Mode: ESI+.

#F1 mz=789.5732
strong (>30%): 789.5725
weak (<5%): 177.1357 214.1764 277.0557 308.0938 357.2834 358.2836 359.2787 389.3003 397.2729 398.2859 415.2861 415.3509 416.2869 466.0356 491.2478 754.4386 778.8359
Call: Ion formula probably C48H78NaO7+. A better scan would help confirm this. tR 796 s.

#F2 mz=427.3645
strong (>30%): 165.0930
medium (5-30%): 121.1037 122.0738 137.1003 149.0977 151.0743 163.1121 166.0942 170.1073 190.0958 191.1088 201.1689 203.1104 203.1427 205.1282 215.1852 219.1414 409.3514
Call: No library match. Ranked ion formulas (unconfirmed): C23H47N4O3+ (72% of fragment height). tR 729 s.

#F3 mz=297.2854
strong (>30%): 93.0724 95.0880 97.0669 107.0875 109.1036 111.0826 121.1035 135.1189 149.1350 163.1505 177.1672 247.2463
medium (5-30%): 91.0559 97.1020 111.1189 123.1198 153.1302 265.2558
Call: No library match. Formula: undetermined. Low-mass fragments fit 97.1020 C7H13+. tR 719 s.

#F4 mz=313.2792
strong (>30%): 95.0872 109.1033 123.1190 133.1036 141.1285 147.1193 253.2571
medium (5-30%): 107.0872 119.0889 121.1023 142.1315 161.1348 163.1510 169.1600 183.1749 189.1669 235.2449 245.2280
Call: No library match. Formula: undetermined. Precursor loses C2H4O2 to 253.2571. Low-mass fragments fit 107.0872 C8H11+, 95.0872 C7H11+. tR 737 s.

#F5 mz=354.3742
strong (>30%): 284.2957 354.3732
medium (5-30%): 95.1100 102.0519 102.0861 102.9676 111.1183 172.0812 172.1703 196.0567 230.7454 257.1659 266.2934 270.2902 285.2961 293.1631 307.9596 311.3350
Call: The ion is C23H48NO+. A better scan would help confirm this. tR 833 s.

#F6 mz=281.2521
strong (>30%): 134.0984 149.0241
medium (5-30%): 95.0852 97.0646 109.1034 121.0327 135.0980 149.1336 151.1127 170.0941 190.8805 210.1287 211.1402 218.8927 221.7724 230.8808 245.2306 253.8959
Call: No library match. Formula: undetermined. Precursor loses 2 H2O to 245.2306. tR 737 s.

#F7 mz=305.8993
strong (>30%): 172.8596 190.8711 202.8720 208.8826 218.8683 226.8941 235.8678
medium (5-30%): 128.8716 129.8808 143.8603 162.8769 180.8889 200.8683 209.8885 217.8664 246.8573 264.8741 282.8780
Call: Likely inorganic or metal-containing ion. A better scan would help confirm this. tR 995 s.

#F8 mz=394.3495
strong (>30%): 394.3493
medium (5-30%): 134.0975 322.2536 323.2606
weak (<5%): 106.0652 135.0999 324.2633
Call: [M+H]+ of C28H43N, probably DODPA, CC(C)(C)CC(C)(C)c1ccc(Nc2ccc(C(C)(C)CC(C)(C)C)cc2)cc1. Likely class: Benzene and substituted derivatives. tR 849 s.
Peaks:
  394.3493: C28H44N+ (precursor)
  322.2536: C23H32N+ from *C(C)(C)c1ccc(Nc2ccc(C(C)(C)CC(C)(C)C)cc2)cc1
  134.0975: C9H12N+
  106.0652: C7H8N+
Ranked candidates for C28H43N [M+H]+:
  0.70 DODPA, CC(C)(C)CC(C)(C)c1ccc(Nc2ccc(C(C)(C)CC(C)(C)C)cc2)cc1
  0.12 CCCCCC(C)(C)c1ccc(Nc2ccc(C(C)(C)CCCCC)cc2)cc1
  0.04 CCC(C)(C)C(C)(C)c1ccc(Nc2ccc(C(C)(C)C(C)(C)CC)cc2)cc1
  0.14 none of these

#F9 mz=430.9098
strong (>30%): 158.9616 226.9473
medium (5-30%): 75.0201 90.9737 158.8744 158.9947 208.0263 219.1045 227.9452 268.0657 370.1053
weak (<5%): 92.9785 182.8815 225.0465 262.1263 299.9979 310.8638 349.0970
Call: Likely inorganic or metal-containing ion. A better scan would help confirm this. tR 971 s.

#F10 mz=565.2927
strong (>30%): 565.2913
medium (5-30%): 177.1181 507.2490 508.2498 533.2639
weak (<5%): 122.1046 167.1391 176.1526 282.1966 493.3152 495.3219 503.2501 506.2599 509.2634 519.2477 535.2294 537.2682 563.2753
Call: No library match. Formula: undetermined. Precursor loses CH4O to 533.2639, C2H6O to 519.2477. tR 709 s.

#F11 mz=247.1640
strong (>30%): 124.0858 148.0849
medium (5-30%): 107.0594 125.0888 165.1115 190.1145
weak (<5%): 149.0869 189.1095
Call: Ion formula probably C12H19N6+. A better scan would help confirm this. tR 972 s.
Peaks:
  124.0858: C6H10N3+ (C6H9N3 lost)
  107.0594: C6H7N2+ (C6H12N4 lost)

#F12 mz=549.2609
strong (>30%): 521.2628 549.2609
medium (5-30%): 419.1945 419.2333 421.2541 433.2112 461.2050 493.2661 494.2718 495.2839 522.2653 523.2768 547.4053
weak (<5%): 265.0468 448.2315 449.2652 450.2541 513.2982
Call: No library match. Formula: undetermined. Precursor loses CO to 521.2628. tR 692 s.

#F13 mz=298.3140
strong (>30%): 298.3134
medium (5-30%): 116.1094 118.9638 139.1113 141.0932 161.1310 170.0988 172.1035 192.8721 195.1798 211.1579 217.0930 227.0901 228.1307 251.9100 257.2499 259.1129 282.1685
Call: Ion formula probably C19H40NO+. A better scan would help confirm this. tR 775 s.

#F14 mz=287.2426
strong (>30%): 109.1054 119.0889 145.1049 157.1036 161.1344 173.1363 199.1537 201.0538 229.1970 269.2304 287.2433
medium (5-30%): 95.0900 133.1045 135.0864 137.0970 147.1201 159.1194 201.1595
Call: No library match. Formula: undetermined. Precursor loses H2O to 269.2304. tR 715 s.

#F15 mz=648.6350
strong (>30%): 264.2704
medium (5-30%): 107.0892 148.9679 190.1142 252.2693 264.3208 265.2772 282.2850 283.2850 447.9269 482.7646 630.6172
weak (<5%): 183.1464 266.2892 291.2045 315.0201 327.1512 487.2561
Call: Tentatively the lipid Cer 42:2;O2 (C42H81NO3, [M+H]+). A better scan would help confirm this. tR 784 s.
Peaks:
  630.6172: C42H80NO2+ (H2O lost)
  264.2704: C18H34N+
  252.2693: C17H34N+

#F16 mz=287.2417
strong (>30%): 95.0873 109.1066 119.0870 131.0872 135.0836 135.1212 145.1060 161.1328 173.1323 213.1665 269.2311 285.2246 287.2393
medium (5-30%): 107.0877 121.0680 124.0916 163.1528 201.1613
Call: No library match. Formula: undetermined. Precursor loses H2O to 269.2311. Low-mass fragments fit 95.0873 C7H11+. tR 729 s.

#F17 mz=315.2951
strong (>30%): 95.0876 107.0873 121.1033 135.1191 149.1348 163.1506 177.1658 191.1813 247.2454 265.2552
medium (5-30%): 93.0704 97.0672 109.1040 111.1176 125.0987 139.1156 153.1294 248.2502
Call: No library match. Formula: undetermined. Low-mass fragments fit 111.1176 C8H15+, 107.0873 C8H11+, 93.0704 C7H9+. tR 720 s.

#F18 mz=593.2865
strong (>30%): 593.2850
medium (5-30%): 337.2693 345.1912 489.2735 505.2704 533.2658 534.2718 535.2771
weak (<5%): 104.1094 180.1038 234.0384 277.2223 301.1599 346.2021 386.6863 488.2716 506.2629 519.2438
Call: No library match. Formula: undetermined. Precursor loses C2H4O2 to 533.2658. tR 731 s.

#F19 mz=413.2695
strong (>30%): 189.0172 301.1423 413.2721
medium (5-30%): 133.1078 158.0791 163.0865 171.0063 171.1313 172.0151 183.1968 207.0251 213.0457 239.2257 262.7334 302.1439 367.3867 391.1368 411.3059
Call: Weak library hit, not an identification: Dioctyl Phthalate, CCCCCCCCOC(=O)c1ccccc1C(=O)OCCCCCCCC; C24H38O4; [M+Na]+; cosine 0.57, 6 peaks. Formula: undetermined. tR 807 s.

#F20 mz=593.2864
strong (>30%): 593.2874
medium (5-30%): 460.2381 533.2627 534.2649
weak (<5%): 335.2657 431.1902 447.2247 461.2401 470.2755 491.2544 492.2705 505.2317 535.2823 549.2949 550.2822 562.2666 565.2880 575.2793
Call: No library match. Ranked ion formulas (unconfirmed): C33H41N2O8+ (100% of fragment height). Precursor loses H2O to 575.2793, CO to 565.2880, C2H4O2 to 533.2627, C5H8O4 to 461.2401. tR 738 s.

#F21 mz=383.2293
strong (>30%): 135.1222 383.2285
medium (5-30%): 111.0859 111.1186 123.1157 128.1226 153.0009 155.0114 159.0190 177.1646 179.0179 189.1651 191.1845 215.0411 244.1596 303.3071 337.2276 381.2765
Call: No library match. Formula: undetermined. Low-mass fragments fit 111.1186 C8H15+. tR 760 s.

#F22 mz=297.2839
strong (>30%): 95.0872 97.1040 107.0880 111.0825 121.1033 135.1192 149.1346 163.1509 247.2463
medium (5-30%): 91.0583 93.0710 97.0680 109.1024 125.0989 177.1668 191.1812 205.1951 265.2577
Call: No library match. Formula: undetermined. Precursor loses CH4O to 265.2577. Low-mass fragments fit 95.0872 C7H11+, 93.0710 C7H9+. tR 718 s.

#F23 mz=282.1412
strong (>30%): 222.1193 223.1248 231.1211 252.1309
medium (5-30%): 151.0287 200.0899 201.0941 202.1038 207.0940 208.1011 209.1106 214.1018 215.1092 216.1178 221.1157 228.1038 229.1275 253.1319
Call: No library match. Formula: undetermined. Precursor loses CH2O to 252.1309, C2H4O2 to 222.1193. tR 693 s.

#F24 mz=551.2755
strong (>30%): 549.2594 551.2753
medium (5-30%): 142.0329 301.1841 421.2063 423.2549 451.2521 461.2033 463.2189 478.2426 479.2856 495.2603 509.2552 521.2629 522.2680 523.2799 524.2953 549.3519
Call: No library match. Ranked ion formulas (unconfirmed): C31H39N2O7+ (86% of fragment height). Precursor loses CO to 523.2799, CH2O to 521.2629. tR 696 s.

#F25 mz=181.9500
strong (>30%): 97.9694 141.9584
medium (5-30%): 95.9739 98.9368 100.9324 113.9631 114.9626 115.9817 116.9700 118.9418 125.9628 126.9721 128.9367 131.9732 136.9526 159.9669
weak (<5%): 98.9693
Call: Likely inorganic or metal-containing ion. tR 997 s.

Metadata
Sample origin: Homo sapiens
Acquired on: maXis
Study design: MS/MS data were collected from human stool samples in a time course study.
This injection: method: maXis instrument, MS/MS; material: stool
Study: Human Stool Study from Human Stool
Accession: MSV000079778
